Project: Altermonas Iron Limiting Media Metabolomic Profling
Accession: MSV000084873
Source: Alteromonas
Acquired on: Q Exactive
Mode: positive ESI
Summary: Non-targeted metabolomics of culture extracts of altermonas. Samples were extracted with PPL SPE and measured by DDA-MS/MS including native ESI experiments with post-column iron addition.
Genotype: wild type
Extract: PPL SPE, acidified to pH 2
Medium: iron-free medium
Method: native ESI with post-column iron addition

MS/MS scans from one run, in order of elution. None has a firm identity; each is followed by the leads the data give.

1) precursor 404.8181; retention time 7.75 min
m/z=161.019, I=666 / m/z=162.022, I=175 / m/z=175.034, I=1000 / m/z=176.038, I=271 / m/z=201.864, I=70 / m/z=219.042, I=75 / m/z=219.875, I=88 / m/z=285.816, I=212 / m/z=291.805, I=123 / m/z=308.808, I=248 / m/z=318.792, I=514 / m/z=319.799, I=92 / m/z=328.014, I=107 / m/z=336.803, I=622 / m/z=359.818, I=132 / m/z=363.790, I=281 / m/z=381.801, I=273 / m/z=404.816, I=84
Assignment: Likely inorganic or metal-containing ion. This scan alone may not settle the call.

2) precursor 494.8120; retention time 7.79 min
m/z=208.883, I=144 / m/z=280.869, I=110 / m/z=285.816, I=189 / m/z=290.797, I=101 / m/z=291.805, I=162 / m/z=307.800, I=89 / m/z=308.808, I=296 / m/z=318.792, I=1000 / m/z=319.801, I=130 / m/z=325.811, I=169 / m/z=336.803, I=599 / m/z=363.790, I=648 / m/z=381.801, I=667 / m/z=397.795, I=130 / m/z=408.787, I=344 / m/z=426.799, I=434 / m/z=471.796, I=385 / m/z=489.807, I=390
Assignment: Likely inorganic or metal-containing ion.

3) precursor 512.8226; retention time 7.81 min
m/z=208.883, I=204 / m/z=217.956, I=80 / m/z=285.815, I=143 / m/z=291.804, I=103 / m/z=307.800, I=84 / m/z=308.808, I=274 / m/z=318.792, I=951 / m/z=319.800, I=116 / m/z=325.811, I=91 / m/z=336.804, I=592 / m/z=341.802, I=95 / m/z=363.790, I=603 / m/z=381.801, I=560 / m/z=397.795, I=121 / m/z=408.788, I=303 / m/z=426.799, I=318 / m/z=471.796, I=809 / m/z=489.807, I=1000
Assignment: Likely inorganic or metal-containing ion.
